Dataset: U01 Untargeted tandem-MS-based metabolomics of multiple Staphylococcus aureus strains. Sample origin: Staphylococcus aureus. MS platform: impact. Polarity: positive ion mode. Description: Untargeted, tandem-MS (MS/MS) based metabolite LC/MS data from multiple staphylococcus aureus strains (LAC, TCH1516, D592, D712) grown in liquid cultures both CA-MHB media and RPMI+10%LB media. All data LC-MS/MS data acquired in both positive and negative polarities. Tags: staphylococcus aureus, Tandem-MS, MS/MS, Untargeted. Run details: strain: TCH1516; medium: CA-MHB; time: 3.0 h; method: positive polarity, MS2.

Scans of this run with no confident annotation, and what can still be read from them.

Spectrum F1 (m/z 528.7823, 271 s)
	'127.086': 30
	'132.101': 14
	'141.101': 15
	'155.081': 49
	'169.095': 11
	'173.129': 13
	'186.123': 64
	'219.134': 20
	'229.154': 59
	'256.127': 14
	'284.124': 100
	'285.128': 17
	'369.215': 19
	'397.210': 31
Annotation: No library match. No confident formula.

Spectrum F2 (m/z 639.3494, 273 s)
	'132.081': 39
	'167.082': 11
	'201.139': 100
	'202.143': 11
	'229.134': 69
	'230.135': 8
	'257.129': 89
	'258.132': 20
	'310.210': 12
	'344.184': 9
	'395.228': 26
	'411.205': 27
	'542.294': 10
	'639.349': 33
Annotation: C33H47N6O7+; most likely C33H46N6O7 as [M+H]+. No structure assigned.
Annotated peaks: 639.349 C33H47N6O7+ precursor; 542.294 C28H40N5O6+ loss of C5H7NO; 310.210 C16H28N3O3+; 257.129 C15H17N2O2+; 229.134 C14H17N2O+; 201.139 C13H17N2+; 167.082 C8H11N2O2+; 132.081 C9H10N+

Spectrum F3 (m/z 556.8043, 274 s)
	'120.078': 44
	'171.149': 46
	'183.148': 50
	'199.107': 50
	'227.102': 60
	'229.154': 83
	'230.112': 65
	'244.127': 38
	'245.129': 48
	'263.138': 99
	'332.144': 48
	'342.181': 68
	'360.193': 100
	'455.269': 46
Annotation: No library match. No confident formula.

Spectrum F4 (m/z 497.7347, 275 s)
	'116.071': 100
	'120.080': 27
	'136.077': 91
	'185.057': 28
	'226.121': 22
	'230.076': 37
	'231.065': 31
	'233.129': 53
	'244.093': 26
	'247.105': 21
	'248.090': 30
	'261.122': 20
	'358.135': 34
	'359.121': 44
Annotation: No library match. No confident formula. By mass alone: 120.080 C8H10N+, 116.071 C5H10NO2+. Commonly read as 120.080 (phenylalanine immonium), though other structures fit.

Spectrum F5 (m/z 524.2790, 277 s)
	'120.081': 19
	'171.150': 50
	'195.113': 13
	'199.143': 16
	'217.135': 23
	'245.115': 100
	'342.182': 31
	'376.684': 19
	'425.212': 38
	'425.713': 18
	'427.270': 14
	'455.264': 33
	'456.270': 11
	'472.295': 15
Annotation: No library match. No confident formula. By mass alone: 171.150 C9H19N2O+, 120.081 C8H10N+. Commonly read as 120.081 (phenylalanine immonium), though other structures fit.

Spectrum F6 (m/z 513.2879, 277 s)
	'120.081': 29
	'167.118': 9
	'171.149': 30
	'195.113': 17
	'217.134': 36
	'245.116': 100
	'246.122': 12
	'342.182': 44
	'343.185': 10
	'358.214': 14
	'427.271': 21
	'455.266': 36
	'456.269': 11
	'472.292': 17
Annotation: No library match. No confident formula. By mass alone: 171.149 C9H19N2O+, 120.081 C8H10N+. Commonly read as 120.081 (phenylalanine immonium), though other structures fit.

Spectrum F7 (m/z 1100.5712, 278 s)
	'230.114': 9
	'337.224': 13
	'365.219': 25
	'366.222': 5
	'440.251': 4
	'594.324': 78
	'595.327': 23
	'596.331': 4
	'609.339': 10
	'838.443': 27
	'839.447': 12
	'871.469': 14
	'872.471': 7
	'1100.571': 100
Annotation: The ion is C55H78N11O13+.

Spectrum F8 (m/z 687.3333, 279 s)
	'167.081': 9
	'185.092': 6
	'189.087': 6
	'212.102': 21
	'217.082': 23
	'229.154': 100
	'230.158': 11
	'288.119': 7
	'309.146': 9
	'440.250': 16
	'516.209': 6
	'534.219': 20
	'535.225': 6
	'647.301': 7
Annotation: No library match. No confident formula.

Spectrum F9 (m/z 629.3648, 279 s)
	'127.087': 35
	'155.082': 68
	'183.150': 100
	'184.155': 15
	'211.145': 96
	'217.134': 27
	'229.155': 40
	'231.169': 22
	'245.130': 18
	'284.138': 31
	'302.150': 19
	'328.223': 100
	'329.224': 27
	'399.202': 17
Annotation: Tentatively CCC(C)C(NC(=O)C1CCCN1C(=O)C(Cc1ccccc1)NC(=O)C1CCCN1C(=O)CN)C(=O)NC(C(=O)O)C(C)C or a related isomer (C32H48N6O7, [M+H]+).
Possible structures for C32H48N6O7 [M+H]+ (probability): CCC(C)C(NC(=O)C1CCCN1C(=O)C(Cc1ccccc1)NC(=O)C1CCCN1C(=O)CN)C(=O)NC(C(=O)O)C(C)C: 0.42; CC(C)CC(NC(=O)C1CCCN1C(=O)C(Cc1ccccc1)NC(=O)C1CCCN1C(=O)CN)C(=O)NC(C(=O)O)C(C)C (in silico): 0.07; not listed: 0.51
Annotated peaks: 399.202 C21H27N4O4+; 302.150 C16H20N3O3+; 284.138 C16H18N3O2+; 245.130 C19H17+; 231.169 C11H23N2O3+; 229.155 C11H21N2O3+; 217.134 C13H17N2O+; 211.145 C11H19N2O2+; 183.150 C10H19N2O+; 155.082 C7H11N2O2+; 127.087 C6H11N2O+

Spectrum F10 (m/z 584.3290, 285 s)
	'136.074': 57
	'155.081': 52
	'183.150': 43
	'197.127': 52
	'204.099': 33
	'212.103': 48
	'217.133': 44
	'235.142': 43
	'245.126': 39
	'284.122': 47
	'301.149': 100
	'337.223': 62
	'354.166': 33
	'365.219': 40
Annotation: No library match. No confident formula.

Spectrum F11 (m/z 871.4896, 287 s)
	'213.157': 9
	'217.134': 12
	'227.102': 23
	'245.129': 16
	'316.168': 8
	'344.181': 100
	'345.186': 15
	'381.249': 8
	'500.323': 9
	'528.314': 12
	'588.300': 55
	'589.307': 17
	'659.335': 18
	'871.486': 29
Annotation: C43H67N8O11+; most likely C43H66N8O11 as [M+H]+. No structure assigned.
Annotated peaks: 871.486 C43H67N8O11+ precursor; 217.134 C13H17N2O+

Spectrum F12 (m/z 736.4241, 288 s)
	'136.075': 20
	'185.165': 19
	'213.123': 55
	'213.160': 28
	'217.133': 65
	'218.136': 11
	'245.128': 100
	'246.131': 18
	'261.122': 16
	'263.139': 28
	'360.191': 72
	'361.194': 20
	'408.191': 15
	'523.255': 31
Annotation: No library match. No confident formula.

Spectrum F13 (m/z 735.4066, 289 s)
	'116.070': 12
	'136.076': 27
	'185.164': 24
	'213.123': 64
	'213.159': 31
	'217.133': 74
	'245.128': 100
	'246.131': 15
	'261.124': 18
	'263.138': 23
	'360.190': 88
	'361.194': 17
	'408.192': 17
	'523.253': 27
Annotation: Tentatively CC(C)CC(N)C(=O)NC(C(=O)NC(Cc1ccc(O)cc1)C(=O)N1CCCC1C(=O)NC(Cc1ccccc1)C(=O)N1CCCC1C(=O)O)C(C)C or a related isomer (C39H54N6O8, [M+H]+).
Possible structures for C39H54N6O8 [M+H]+ (probability): CC(C)CC(N)C(=O)NC(C(=O)NC(Cc1ccc(O)cc1)C(=O)N1CCCC1C(=O)NC(Cc1ccccc1)C(=O)N1CCCC1C(=O)O)C(C)C: 0.38; CCC(C)C(NC(=O)C(N)C(C)C)C(=O)NC(Cc1ccc(O)cc1)C(=O)N1CCCC1C(=O)NC(Cc1ccccc1)C(=O)N1CCCC1C(=O)O (in silico): 0.03; not listed: 0.59
Annotated peaks: 360.190 C19H26N3O4+; 263.138 C14H19N2O3+; 245.128 C14H17N2O2+; 217.133 C13H17N2O+; 213.159 C11H21N2O2+; 213.123 C10H17N2O3+; 185.164 C10H21N2O+; 136.076 C8H10NO+; 116.070 C5H10NO2+

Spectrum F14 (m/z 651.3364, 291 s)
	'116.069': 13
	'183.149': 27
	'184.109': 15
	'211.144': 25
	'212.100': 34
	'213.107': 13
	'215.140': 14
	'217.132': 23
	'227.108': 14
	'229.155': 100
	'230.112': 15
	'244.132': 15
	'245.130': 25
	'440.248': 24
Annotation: C30H47N6O10+; most likely C30H46N6O10 as [M+H]+. No structure assigned. This scan alone may not settle the call.
Annotated peaks: 245.130 C19H17+; 244.132 C15H18NO2+; 230.112 C9H16N3O4+; 217.132 C13H17N2O+; 211.144 C11H19N2O2+; 183.149 C10H19N2O+; 116.069 C5H10NO2+

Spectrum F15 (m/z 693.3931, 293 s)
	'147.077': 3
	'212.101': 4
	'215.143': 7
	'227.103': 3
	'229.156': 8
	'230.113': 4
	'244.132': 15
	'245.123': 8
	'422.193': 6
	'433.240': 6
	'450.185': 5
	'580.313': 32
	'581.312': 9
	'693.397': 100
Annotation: Tentatively CC(C)CC(NC(=O)C(Cc1ccccc1)NC(=O)C1CCCN1C(=O)C1CCCN1C(=O)C(NC(=O)C(N)C(C)C)C(C)C)C(=O)O or a related isomer (C35H54N6O7, [M+Na]+). Another ion of the same compound would help confirm this.
Annotated peaks: 693.397 C35H54N6NaO7+ precursor; 581.312 C31H46N2NaO7+; 450.185 C24H29NNaO6+; 215.143 C15H19O+

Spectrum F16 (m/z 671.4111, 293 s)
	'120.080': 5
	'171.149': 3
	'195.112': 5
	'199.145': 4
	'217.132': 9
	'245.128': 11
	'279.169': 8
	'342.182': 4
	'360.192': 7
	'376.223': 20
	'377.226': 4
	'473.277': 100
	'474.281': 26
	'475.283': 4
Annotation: Tentatively CC(C)CC(NC(=O)C(Cc1ccccc1)NC(=O)C1CCCN1C(=O)C1CCCN1C(=O)C(NC(=O)C(N)C(C)C)C(C)C)C(=O)O or a related isomer (C35H54N6O7, [M+H]+). Class: Polypeptides.
Possible structures for C35H54N6O7 [M+H]+ (probability): CC(C)CC(NC(=O)C(Cc1ccccc1)NC(=O)C1CCCN1C(=O)C1CCCN1C(=O)C(NC(=O)C(N)C(C)C)C(C)C)C(=O)O: 0.58; CCC(C)C(NC(=O)C(Cc1ccccc1)NC(=O)C1CCCN1C(=O)C1CCCN1C(=O)C(NC(=O)C(N)C(C)C)C(C)C)C(=O)O (in silico): 0.05; not listed: 0.37
Annotated peaks: 473.277 C25H37N4O5+; 279.169 C15H23N2O3+; 245.128 C14H17N2O2+; 217.132 C13H17N2O+; 195.112 C10H15N2O2+; 120.080 C8H10N+

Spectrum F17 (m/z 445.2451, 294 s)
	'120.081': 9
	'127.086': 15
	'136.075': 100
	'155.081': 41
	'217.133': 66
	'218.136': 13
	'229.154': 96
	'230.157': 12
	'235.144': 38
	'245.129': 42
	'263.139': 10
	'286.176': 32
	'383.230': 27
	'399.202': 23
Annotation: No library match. No confident formula. Precursor loses C2H6O to 399.202. By mass alone: 120.081 C8H10N+.

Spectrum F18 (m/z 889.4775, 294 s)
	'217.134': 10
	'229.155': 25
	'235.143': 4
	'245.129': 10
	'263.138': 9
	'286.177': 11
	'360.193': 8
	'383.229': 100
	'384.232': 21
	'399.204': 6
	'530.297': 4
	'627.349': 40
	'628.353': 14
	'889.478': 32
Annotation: Tentatively CCC(C)C(NC(=O)C1CCCN1C(=O)CNC(=O)C1CCCN1C(=O)C(Cc1ccccc1)NC(=O)C1CCCN1C(=O)C(Cc1ccc(O)cc1)NC(=O)C(N)C(C)C)C(=O)O or a related isomer (C46H64N8O10, [M+H]+).
Possible structures for C46H64N8O10 [M+H]+ (probability): CCC(C)C(NC(=O)C1CCCN1C(=O)CNC(=O)C1CCCN1C(=O)C(Cc1ccccc1)NC(=O)C1CCCN1C(=O)C(Cc1ccc(O)cc1)NC(=O)C(N)C(C)C)C(=O)O: 0.38; not listed: 0.62
Annotated peaks: 889.478 C46H65N8O10+ precursor; 263.138 C14H19N2O3+; 229.155 C11H21N2O3+; 217.134 C13H17N2O+

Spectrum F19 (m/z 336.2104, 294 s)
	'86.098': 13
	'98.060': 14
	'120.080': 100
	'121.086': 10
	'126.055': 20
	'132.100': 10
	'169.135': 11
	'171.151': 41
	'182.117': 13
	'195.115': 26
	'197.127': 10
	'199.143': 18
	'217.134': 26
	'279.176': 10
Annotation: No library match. No confident formula. By mass alone: 126.055 C6H8NO2+, 120.080 C8H10N+. Commonly read as 120.080 (phenylalanine immonium), though other structures fit.

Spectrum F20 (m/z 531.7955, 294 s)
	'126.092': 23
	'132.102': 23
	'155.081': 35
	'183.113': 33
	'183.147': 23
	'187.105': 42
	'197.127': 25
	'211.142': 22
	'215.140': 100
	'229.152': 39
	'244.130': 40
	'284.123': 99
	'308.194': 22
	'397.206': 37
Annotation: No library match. No confident formula. By mass alone: 126.092 C7H12NO+.

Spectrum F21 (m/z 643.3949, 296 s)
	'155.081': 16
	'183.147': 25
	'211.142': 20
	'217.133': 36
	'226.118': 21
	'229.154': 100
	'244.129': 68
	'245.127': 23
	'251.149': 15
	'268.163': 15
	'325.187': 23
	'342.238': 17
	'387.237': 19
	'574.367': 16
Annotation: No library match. No confident formula.

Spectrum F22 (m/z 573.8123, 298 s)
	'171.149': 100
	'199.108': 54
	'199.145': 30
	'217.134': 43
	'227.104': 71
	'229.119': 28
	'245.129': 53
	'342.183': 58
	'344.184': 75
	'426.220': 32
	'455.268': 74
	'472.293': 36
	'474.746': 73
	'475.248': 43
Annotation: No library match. No confident formula. By mass alone: 171.149 C9H19N2O+.

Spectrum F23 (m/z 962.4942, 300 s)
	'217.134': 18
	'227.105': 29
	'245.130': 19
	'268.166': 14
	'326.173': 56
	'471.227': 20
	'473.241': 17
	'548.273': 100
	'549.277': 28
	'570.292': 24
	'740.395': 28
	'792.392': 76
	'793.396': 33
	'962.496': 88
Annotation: C48H68N9O12+; most likely C48H67N9O12 as [M+H]+. No structure assigned.
Possible structures for C48H67N9O12 [M+H]+ (probability): CC(NC(=O)C(N)C(C)C)C(=O)N1CCCC1C(=O)NC(Cc1ccccc1)C(=O)N1CCCC1C(=O)NC(CCC(=O)O)C(=O)NC(C(=O)NC(Cc1ccccc1)C(=O)NCC(=O)O)C(C)C (in silico): 0.14; not listed: 0.86
Annotated peaks: 962.496 C48H68N9O12+ precursor; 217.134 C13H17N2O+

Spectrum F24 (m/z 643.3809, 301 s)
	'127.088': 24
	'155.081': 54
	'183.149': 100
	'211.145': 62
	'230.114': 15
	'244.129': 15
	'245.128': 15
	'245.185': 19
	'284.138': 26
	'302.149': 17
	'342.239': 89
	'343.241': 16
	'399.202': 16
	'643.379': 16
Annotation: Tentatively CCC(C)C(NC(=O)C1CCCN1C(=O)C(Cc1ccccc1)NC(=O)C1CCCN1C(=O)CN)C(=O)NC(CC(C)C)C(=O)O or a related isomer (C33H50N6O7, [M+H]+).
Possible structures for C33H50N6O7 [M+H]+ (probability): CCC(C)C(NC(=O)C(NC(=O)C1CCCN1C(=O)C(Cc1ccccc1)NC(=O)C1CCCN1C(=O)CN)C(C)CC)C(=O)O: 0.09; CCC(C)C(NC(=O)C1CCCN1C(=O)C(Cc1ccccc1)NC(=O)C1CCCN1C(=O)CN)C(=O)NC(CC(C)C)C(=O)O: 0.03; not listed: 0.88
Annotated peaks: 643.379 C33H51N6O7+ precursor; 399.202 C21H27N4O4+; 302.149 C16H20N3O3+; 284.138 C16H18N3O2+; 245.185 C12H25N2O3+; 245.128 C14H17N2O2+; 211.145 C11H19N2O2+; 183.149 C10H19N2O+; 155.081 C7H11N2O2+

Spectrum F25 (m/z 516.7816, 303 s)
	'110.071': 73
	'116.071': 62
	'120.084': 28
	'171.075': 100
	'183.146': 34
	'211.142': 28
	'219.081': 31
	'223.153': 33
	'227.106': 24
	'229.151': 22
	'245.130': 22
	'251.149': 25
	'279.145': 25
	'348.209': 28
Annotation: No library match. No confident formula. By mass alone: 116.071 C5H10NO2+.

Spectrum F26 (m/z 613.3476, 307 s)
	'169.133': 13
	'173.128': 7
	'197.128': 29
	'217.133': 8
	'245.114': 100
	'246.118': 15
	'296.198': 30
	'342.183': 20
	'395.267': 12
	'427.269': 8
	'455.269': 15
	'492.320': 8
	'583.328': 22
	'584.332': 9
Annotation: Tentative composition C29H49N4O10+.
Annotated peaks: 583.328 C28H47N4O9+ loss of CH2O; 455.269 C18H39N4O9+; 395.267 C20H35N4O4+; 342.183 C12H28N3O8+; 217.133 C13H17N2O+; 197.128 C10H17N2O2+; 173.128 C8H17N2O2+; 169.133 C9H17N2O+

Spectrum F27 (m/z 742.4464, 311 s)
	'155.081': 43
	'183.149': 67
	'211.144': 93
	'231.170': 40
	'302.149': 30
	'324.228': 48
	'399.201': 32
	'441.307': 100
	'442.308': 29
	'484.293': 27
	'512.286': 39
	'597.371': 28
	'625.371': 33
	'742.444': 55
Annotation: Tentatively CCC(C)C(NC(=O)C(NC(=O)C1CCCN1C(=O)C(Cc1ccccc1)NC(=O)C1CCCN1C(=O)CN)C(C)CC)C(=O)NC(C(=O)O)C(C)C or a related isomer (C38H59N7O8, [M+H]+).
Possible structures for C38H59N7O8 [M+H]+ (probability): CCC(C)C(NC(=O)C(NC(=O)C1CCCN1C(=O)C(Cc1ccccc1)NC(=O)C1CCCN1C(=O)CN)C(C)CC)C(=O)NC(C(=O)O)C(C)C: 0.42; CCC(C)C(NC(=O)C1CCCN1C(=O)C(Cc1ccccc1)NC(=O)C1CCCN1C(=O)CN)C(=O)NC(CC(C)C)C(=O)NC(C(=O)O)C(C)C: 0.12; not listed: 0.46
Annotated peaks: 742.444 C38H60N7O8+ precursor; 512.286 C27H38N5O5+; 302.149 C16H20N3O3+; 231.170 C11H23N2O3+; 211.144 C11H19N2O2+; 183.149 C10H19N2O+; 155.081 C7H11N2O2+

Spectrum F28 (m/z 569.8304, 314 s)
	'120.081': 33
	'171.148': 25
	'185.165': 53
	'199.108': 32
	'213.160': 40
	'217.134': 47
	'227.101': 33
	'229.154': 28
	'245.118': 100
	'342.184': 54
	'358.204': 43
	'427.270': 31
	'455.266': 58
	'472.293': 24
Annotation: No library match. No confident formula. By mass alone: 120.081 C8H10N+. Commonly read as 120.081 (phenylalanine immonium), though other structures fit.

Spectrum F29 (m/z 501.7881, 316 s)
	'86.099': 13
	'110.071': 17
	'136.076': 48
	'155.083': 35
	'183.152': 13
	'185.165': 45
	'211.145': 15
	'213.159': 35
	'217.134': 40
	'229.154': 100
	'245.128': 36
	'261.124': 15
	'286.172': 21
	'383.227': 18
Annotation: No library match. No confident formula. By mass alone: 136.076 C8H10NO+. Commonly read as 136.076 (tyrosine immonium), though other structures fit.
